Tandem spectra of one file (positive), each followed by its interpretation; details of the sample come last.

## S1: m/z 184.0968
69.0338 40
72.9374 31
84.9598 266
90.9476 21
95.0857 25
96.0808 45 C6H10N+ (loss of C3H4O3)
102.9702 45
110.0601 169 C6H8NO+ (loss of C3H6O2)
113.9637 242
114.9658 24
117.9798 20
122.0964 60 C8H12N+ (loss of CH2O3)
124.0758 999 C7H10NO+ (loss of C2H4O2)
125.0790 35
131.9743 91
138.0914 246 C8H12NO+ (loss of CH2O2)
141.9588 36
143.9969 59
159.9691 35
162.0072 40
166.0863 268 C9H12NO2+ (loss of H2O)
184.0969 645 precursor
What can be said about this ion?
Likely formula C9H13NO3 ([M+H]+, ion C9H14NO3+). Observed at 2.4 min.
Possible structures for C9H13NO3 [M+H]+ (probability): CC1(C)OC(=O)C2C(=O)NCCC21 7%; O=C(O)CC12CCCN1C(=O)CC2 (in silico) 4%; other 89%

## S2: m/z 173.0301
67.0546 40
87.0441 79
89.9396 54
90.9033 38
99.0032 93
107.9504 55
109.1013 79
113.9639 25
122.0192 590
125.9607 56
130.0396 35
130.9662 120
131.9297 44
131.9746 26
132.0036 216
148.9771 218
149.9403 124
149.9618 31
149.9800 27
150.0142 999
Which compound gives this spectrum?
Reads as inorganic or metal-containing ion. This scan alone may not settle the call. Observed at 2.6 min.

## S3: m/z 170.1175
55.0548 52 C4H7+
67.0547 93 C5H7+
69.0703 86 C5H9+
72.0446 129 C3H6NO+ (loss of C6H10O)
82.0653 52 C5H8N+ (loss of C4H8O2)
83.0857 82 C6H11+ (loss of C3H5NO2)
85.0649 160 C5H9O+ (loss of C4H7NO)
88.9526 320
89.0710 163
93.0697 90 C7H9+ (loss of C2H7NO2)
95.0855 470 C7H11+ (loss of C2H5NO2)
96.0442 66 C5H6NO+ (loss of C4H10O)
97.0079 102
97.0649 143 C6H9O+ (loss of C3H7NO)
106.9632 67
110.0601 466 C6H8NO+ (loss of C3H8O)
110.0965 308 C7H12N+ (loss of C2H4O2)
113.0963 87 C7H13O+ (loss of C2H3NO)
120.0236 71
125.0963 47 C8H13O+ (loss of CH3NO)
127.1117 169 C8H15O+ (loss of HNCO)
130.0083 80
138.0914 999 C8H12NO+ (loss of CH4O)
139.0945 50
140.1070 460 C8H14NO+ (loss of CH2O)
146.9816 64
148.0184 144
170.1176 580 precursor
Identity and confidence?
Likely formula C9H15NO2 ([M+H]+, ion C9H16NO2+). Observed at 2.5 min.

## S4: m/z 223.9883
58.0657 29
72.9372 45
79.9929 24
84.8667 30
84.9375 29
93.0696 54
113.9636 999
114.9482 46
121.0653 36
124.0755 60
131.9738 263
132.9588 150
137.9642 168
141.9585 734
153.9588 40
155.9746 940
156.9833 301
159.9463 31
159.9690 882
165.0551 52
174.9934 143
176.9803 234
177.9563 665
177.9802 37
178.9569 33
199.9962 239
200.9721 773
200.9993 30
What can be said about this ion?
Reads as inorganic or metal-containing ion. Observed at 2.6 min.

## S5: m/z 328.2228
53.8915 20
70.0654 999 C4H8N+
70.9502 21
72.0812 106 C4H10N+
76.0222 24
86.0966 156 C5H12N+
96.8866 24
116.0709 125 C5H10NO2+
136.0756 50 C8H10NO+
169.1331 190 C9H17N2O+
183.1495 115 C10H19N2O+
184.8783 26
187.1117 36
197.1287 43 C10H17N2O2+
211.1442 104 C11H19N2O2+
215.1393 901 C10H19N2O3+
216.1423 38
247.1483 91
264.8727 38
265.1577 270
311.1659 38
328.2229 182 precursor
Which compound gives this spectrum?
Tentatively CCC(C)C(NC(=O)C1CCCN1C(=O)C(N)C(C)C)C(=O)O or a related isomer (C16H29N3O4, [M+H]+). Observed at 2.4 min.
Possible structures for C16H29N3O4 [M+H]+ (probability): Ile-Pro-Val, CCC(C)C(N)C(=O)N1CCCC1C(=O)NC(C(=O)O)C(C)C 28%; Leu-Pro-Val, CC(C)CC(N)C(=O)N1CCCC1C(=O)NC(C(=O)O)C(C)C 10%; CCC(C)C(NC(=O)C1CCCN1C(=O)C(N)C(C)C)C(=O)O 3%; other 59%

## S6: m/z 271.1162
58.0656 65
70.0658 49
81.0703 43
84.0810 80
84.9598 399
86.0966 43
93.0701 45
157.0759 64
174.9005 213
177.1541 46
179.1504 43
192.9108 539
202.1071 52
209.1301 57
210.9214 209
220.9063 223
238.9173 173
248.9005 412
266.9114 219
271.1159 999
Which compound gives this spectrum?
Reads as inorganic or metal-containing ion. Observed at 2.4 min.

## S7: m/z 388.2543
86.0965 42
89.0598 999 C4H9O2+ (*CCOCCO)
108.8677 31
124.0753 69
133.0859 808 C6H13O3+ (*CCOCCOCCO)
166.1099 30
177.1118 214 C8H17O4+ (*CCOCCOCCOCCO)
221.1367 44
235.7627 33
333.1741 34
371.2286 234 C16H35O9+ (loss of NH3)
Best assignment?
Likely Octaethylene glycol, OCCOCCOCCOCCOCCOCCOCCOCCO (C16H34O9, [M+NH4]+). Class: Organooxygen compounds. Observed at 2.5 min.
Possible structures for C16H34O9 [M+NH4]+ (probability): Octaethylene glycol, OCCOCCOCCOCCOCCOCCOCCOCCO 79%; other 21%

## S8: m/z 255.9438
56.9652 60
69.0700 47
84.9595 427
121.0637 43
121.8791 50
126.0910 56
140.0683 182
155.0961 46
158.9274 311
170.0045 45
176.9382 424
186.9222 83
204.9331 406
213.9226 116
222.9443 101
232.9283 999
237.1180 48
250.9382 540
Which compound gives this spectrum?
Reads as inorganic or metal-containing ion. Observed at 2.6 min.

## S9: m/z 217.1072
67.0547 58 C5H7+
73.0287 106 C3H5O2+
87.0442 108 C4H7O2+
93.0700 84 C7H9+
109.1010 68 C8H13+
114.9697 49
119.0862 51 C9H11+ (loss of CH6O5)
128.9507 189
135.0804 672 C9H11O+ (loss of CH6O4)
139.0751 409 C8H11O2+ (loss of C2H6O3)
153.0910 816 C9H13O2+ (loss of CH2O2 + H2O)
155.0704 54 C8H11O3+ (loss of C2H6O2)
157.0261 199
158.0813 107
163.0754 68 C10H11O2+ (loss of 3 H2O)
176.9722 354
181.0862 999 C10H13O3+ (loss of 2 H2O)
194.9436 865
194.9823 87
199.0971 381 C10H15O4+ (loss of H2O)
212.9561 58
217.1056 194 precursor
Best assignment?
Best ion formula, uncertain: C10H17O5+. This ion alone may not settle the call. Observed at 2.4 min.

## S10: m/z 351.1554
63.0947 24
65.0217 26
81.9266 24
83.8788 22
86.0965 42 C5H12N+
90.9767 66
110.0598 42 C6H8NO+
124.0757 44 C7H10NO+
136.0761 58 C8H10NO+
152.0702 33
164.0704 39
168.0656 160 C8H10NO3+
170.0813 965 C8H12NO3+
171.0851 41
182.0811 999 C9H12NO3+
183.0843 40
193.0970 53 C10H13N2O2+
322.6538 29
Identity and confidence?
Likely formula C17H22N2O6 ([M+H]+, ion C17H23N2O6+). This scan alone may not settle the call. Observed at 2.4 min.

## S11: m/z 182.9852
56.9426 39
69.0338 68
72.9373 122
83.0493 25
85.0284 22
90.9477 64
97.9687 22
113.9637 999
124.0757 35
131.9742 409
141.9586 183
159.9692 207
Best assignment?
Reads as inorganic or metal-containing ion. Observed at 2.4 min.

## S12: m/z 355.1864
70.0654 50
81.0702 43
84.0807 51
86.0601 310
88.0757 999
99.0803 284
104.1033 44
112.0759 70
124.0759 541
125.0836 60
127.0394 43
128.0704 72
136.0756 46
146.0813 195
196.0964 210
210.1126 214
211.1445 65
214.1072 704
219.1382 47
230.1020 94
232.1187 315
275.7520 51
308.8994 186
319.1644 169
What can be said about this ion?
Mass differences fit 2 H2O to 319.1644. Formula candidates: C17H27N2O6+ (score 0.56, explains 92%). Under C17H27N2O6+: fragment formulas: 319.1644 C17H23N2O4+, 232.1187 C10H18NO5+, 230.1020 C10H16NO5+, 219.1382 C14H19O2+, 214.1072 C10H16NO4+, 211.1445 C11H19N2O2+, 210.1126 C11H16NO3+, 196.0964 C10H14NO3+, 146.0813 C6H12NO3+, 136.0756 C8H10NO+, 128.0704 C6H10NO2+, 127.0394 C6H7O3+, 124.0759 C7H10NO+, 112.0759 C6H10NO+, 99.0803 C6H11O+, 88.0757 C4H10NO+, 86.0601 C4H8NO+, 84.0807 C5H10N+, 81.0702 C6H9+, 70.0654 C4H8N+. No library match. Observed at 2.4 min.

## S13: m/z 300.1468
70.0651 49
81.0700 163 C6H9+
86.0966 41
89.0597 136 C4H9O2+
95.0855 181 C7H11+
113.0705 28
132.9076 33
133.0856 35
137.1327 249 C10H17+
147.1162 33
155.1430 129 C10H19O+
197.8180 29
247.0992 120 C11H19O4S+ (loss of 2 H2O + NH3)
264.3246 30
265.1102 999 C11H21O5S+ (loss of H2O + NH3)
266.1131 42
Which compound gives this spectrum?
Best ion formula, uncertain: C11H26NO6S+. Observed at 2.4 min.

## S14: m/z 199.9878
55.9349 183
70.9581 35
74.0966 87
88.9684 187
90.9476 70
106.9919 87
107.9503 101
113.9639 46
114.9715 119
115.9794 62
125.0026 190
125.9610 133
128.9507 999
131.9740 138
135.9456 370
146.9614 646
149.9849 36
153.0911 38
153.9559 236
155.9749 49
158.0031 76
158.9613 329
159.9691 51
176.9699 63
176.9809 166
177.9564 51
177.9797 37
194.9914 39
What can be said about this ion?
Reads as inorganic or metal-containing ion. Observed at 2.4 min.

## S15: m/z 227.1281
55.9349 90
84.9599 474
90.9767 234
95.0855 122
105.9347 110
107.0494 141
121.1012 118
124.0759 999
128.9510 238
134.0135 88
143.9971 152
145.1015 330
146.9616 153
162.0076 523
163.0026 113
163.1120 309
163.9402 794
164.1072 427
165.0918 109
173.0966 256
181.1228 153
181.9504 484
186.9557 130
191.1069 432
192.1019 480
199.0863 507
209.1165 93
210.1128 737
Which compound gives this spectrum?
The ion is C12H19O4+. This scan alone may not settle the call. Some main peaks are unassigned, so the spectrum may be mixed. Observed at 2.5 min.

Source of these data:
Organism or sample type: Mus musculus
Instrument: Q Exactive
Preparation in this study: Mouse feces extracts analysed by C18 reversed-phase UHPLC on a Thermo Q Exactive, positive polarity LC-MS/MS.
Medium: high-fat diet
Material: feces
Genotype: Fpr1 knockout
Study: SEED - Fpr1
MassIVE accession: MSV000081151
